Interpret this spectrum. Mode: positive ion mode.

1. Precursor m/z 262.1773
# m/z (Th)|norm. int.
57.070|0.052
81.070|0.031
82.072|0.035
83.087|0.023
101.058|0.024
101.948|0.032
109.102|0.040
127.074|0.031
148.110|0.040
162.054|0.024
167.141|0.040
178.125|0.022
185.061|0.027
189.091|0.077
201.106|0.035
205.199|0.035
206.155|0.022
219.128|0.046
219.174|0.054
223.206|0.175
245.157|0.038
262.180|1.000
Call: Tentative composition C16H24NO2+. Retention time: 18.8 min.

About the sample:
Species: Streptomyces sp.
Preparation in this study: Extracts of broth and mycelium from cultures in medium A and GYM, some with XAD resin; Agilent 6550 Q-TOF LC-MS; data converted to mzXML.
Strain: CBMAI 2043
Material: mycelium
Title: Endophytic Streptomyces sp. CBMAI 2043
Keywords: Streptomyces, endophytic, Citrus
Repository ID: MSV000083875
